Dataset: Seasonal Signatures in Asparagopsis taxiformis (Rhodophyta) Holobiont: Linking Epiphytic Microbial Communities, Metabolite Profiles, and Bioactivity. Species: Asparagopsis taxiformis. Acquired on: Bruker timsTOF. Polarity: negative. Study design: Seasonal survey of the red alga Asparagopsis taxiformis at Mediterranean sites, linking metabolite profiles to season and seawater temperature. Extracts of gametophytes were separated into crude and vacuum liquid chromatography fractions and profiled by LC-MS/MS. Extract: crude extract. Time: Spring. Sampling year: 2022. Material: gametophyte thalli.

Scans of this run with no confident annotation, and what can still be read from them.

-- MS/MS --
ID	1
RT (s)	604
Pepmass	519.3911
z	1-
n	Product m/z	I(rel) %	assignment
1	457.3591	4
2	473.3854	100	C27H53O6- loss of CH2O2
3	474.3869	32
4	475.3800	9
Annotation: Ion formula C28H55O8-; adduct and structure open. A better scan would help confirm this. Estimated probability 0.95.

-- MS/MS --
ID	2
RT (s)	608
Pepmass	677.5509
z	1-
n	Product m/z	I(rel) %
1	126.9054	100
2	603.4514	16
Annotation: Likely inorganic or metal-containing ion. A better scan would help confirm this. Estimated probability 0.78.

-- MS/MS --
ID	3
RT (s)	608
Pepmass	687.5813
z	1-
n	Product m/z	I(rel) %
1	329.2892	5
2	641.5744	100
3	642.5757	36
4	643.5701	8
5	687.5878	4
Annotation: Likely inorganic or metal-containing ion. Estimated probability 0.80.

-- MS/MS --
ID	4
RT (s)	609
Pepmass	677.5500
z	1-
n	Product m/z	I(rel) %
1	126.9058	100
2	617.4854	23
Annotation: Likely inorganic or metal-containing ion. A better scan would help confirm this. Estimated probability 0.78.

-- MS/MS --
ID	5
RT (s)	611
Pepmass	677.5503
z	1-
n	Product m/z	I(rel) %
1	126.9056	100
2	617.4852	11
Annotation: Likely inorganic or metal-containing ion. A better scan would help confirm this. Estimated probability 0.78.

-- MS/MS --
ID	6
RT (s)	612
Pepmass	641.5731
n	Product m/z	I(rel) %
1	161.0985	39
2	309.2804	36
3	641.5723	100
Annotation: Tentative composition C39H77O6-. A better scan would help confirm this.

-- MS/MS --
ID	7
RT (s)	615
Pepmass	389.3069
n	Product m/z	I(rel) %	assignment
1	171.1412	45
2	329.2859	100	C23H37O- loss of C2H4O2
3	330.2941	89	C23H38O-•
4	389.3064	98	C25H41O3- (precursor)
Annotation: Tentative composition C25H41O3-. Estimated probability 0.78.

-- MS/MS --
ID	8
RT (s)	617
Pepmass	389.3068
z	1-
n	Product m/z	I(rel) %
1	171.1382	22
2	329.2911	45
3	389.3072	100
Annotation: Ion formula C25H41O3-; adduct and structure open. A better scan would help confirm this.

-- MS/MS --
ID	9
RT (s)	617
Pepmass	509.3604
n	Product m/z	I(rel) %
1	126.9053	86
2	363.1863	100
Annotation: Tentative composition C27H54ClO6-. Another ion of the same compound would help confirm this. Some main peaks are unassigned, so the spectrum may be mixed.

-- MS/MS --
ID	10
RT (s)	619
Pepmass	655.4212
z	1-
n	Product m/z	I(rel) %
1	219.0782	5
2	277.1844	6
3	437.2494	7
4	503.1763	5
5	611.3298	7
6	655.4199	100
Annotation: Ion formula C39H59O8-; adduct and structure open. A better scan would help confirm this.

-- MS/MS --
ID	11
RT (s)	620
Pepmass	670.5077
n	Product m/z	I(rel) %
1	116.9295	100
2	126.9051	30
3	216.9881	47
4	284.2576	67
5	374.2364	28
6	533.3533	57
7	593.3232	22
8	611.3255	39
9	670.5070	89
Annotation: Tentative composition C38H72NO6S-. A better scan would help confirm this. Some main peaks are unassigned, so the spectrum may be mixed.

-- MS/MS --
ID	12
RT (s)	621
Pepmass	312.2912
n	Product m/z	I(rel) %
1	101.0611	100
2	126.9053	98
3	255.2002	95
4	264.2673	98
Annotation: Ion formula C19H38NO2-; adduct and structure open. A better scan would help confirm this.

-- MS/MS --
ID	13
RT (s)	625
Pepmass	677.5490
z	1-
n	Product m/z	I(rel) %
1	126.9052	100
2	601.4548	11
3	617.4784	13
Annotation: Likely inorganic or metal-containing ion. A better scan would help confirm this. Estimated probability 0.78.

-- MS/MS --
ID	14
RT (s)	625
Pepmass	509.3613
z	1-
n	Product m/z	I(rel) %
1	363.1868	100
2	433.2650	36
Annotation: Tentative composition C27H54ClO6-. Another ion of the same compound would help confirm this. Some main peaks are unassigned, so the spectrum may be mixed.

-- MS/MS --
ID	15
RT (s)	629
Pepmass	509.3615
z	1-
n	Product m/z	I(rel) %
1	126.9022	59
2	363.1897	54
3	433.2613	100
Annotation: Tentative composition C33H49O4-. A better scan would help confirm this. Some main peaks are unassigned, so the spectrum may be mixed.

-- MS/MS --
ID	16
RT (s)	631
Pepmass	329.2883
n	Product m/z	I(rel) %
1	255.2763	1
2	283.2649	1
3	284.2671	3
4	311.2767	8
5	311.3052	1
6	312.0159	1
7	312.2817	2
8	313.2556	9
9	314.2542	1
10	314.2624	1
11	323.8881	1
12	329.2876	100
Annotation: Tentative composition C20H41OS-. A better scan would help confirm this.

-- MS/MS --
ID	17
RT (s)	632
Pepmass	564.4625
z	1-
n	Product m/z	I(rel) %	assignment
1	112.9847	6
2	126.9068	6
3	239.2037	6
4	249.1855	7	C16H25O2-
5	253.2188	8
6	282.2072	7	C16H28NO3-
7	310.2396	47	C18H32NO3-
8	311.2416	16
9	324.2551	100	C19H34NO3-
10	325.2606	11
11	366.1618	5
12	503.4159	9
Annotation: Likely formula C34H63NO5 ([M-H]-, ion C34H62NO5-). Likely class: Carboxylic acids and derivatives. Estimated probability 0.84.
Chance of each structure for C34H63NO5 [M-H]-: CC(C)CCCCCCCC=CCCC(=O)OC(CCCCCCCCCCCC(C)C)CC(=O)NCC(=O)O 30%; CCCCCC=CCCCCCCCC(=O)OC(CCCCCCCC)CCCCCCCC(=O)NCC(=O)O 27%; something else 43%

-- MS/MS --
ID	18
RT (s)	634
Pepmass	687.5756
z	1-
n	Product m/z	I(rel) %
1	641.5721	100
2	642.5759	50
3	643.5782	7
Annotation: Likely inorganic or metal-containing ion. Estimated probability 0.80.

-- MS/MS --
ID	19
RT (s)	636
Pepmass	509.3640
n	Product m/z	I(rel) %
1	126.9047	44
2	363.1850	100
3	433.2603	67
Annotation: Tentative composition C33H49O4-. A better scan would help confirm this. Some main peaks are unassigned, so the spectrum may be mixed.
